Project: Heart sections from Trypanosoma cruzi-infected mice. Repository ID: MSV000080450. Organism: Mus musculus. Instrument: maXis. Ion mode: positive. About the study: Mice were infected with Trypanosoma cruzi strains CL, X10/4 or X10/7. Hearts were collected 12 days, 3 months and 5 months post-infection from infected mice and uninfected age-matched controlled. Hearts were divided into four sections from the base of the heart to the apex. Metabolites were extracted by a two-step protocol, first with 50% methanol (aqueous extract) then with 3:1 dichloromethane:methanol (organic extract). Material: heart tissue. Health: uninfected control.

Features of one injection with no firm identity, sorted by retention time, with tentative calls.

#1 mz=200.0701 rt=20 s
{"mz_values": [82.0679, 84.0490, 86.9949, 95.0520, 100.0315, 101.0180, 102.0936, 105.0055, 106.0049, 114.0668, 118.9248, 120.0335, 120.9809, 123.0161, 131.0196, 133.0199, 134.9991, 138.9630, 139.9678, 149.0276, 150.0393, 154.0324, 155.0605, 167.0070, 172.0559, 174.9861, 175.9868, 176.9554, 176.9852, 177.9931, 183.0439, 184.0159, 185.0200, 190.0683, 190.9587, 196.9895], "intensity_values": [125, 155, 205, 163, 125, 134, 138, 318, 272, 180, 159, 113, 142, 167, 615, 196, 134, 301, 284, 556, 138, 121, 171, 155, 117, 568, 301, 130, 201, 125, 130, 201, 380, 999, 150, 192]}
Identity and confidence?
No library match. No confident formula. Mass differences fit NH3 to 183.0439, H3PO4 to 102.0936.

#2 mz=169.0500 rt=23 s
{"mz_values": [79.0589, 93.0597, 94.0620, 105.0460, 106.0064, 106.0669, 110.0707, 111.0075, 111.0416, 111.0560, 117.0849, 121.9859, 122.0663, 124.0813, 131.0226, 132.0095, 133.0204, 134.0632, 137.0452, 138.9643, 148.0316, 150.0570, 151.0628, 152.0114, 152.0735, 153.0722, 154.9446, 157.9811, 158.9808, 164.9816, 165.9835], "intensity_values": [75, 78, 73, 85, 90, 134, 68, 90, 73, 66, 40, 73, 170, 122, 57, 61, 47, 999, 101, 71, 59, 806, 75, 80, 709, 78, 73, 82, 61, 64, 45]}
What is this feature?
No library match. No confident formula. Fragments with one fitting formula: 111.0560 C5H7N2O+, 111.0075 C5H3O3+.

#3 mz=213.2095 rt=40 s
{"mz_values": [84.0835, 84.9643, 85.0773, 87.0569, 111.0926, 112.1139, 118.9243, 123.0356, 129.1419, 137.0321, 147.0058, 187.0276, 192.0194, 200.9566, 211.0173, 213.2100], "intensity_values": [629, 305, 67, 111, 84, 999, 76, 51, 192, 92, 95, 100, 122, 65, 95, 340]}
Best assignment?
Ion formula probably C11H25N4+. The call may need more than this one scan. Much of the strong signal is not assigned to this ion.

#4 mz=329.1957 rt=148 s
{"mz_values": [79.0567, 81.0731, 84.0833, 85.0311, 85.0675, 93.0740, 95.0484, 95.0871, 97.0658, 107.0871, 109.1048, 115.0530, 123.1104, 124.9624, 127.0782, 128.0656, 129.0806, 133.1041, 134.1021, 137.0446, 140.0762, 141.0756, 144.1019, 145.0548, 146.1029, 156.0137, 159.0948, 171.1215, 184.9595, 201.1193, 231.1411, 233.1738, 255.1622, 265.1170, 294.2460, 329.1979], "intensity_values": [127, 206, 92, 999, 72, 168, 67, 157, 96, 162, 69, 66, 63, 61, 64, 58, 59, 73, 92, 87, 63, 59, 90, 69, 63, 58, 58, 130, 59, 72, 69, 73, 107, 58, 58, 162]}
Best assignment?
Ion formula probably C17H29O6+. The call may need more than this one scan. Much of the strong signal is not assigned to this ion.

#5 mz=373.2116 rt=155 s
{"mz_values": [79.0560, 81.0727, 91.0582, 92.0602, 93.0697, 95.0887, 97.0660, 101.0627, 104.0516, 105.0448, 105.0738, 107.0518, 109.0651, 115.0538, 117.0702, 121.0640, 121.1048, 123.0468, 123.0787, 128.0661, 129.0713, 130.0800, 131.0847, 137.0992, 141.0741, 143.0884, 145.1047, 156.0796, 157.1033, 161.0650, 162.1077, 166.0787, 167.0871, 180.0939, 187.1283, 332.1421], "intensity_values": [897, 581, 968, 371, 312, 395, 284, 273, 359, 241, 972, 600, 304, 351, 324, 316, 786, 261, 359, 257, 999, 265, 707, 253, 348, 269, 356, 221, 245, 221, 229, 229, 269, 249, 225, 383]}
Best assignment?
Ion formula probably C21H29N2O4+. Much of the strong signal is not assigned to this ion.

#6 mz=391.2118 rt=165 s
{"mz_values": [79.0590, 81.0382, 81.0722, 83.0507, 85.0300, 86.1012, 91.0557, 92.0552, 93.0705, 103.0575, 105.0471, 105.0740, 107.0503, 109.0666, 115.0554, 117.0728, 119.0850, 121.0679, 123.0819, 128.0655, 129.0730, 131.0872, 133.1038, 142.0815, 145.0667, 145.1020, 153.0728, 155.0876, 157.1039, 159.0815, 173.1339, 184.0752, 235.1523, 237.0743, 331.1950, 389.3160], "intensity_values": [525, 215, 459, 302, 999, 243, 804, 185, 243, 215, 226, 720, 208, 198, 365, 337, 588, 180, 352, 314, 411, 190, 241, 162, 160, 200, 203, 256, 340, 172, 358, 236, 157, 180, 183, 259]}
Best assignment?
Ion formula probably C22H31O6+. A better scan would help confirm this. Much of the strong signal is not assigned to this ion.

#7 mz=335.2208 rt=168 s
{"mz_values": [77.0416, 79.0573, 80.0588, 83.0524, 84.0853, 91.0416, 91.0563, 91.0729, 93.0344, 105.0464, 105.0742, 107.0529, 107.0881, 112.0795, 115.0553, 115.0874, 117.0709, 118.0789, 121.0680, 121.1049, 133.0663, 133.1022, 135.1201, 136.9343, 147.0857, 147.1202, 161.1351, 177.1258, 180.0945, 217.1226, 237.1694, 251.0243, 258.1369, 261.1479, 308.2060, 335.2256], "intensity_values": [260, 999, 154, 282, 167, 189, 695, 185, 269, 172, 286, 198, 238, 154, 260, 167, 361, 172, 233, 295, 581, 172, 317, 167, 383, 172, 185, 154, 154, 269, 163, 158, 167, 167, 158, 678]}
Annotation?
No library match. No confident formula. Fragments with one fitting formula: 133.1022 C10H13+, 117.0709 C9H9+, 115.0874 C5H11N2O+, 115.0553 C9H7+, 93.0344 C6H5O+.

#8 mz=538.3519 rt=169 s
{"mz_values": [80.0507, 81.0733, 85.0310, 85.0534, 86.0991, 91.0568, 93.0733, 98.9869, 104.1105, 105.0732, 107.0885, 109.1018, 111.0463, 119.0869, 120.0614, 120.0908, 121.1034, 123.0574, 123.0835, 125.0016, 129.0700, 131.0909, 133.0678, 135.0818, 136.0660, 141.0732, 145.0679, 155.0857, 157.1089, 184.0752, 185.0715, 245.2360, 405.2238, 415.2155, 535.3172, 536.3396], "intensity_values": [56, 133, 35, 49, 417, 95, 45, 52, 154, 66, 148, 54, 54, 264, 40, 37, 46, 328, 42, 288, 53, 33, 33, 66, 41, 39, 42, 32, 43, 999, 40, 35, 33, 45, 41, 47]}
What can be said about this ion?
C26H53NO8P+; most likely C26H52NO8P as [M+H]+. No structure assigned. Likely class: Glycerophospholipids.
Peak assignments: 80.0507: C5H6N+; 109.1018: C8H13+; 129.0700: C10H9+

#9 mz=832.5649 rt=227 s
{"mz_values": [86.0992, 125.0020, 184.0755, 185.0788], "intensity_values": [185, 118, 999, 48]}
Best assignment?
Ion formula probably C44H83NO11P+.

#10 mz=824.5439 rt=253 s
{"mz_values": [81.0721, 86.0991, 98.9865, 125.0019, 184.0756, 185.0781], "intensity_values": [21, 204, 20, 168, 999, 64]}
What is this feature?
Ion formula probably C45H79NO10P+.

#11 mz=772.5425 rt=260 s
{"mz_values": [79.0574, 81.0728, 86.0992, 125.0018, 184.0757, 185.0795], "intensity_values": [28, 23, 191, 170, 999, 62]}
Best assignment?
Probably PC 34:3;O, C42H78NO9P, as [M+H]+.

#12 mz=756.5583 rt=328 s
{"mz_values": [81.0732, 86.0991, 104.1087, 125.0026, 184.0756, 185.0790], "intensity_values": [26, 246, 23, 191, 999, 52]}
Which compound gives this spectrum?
Probably PC 34:3, C42H78NO8P, as [M+H]+. A better scan would help confirm this.
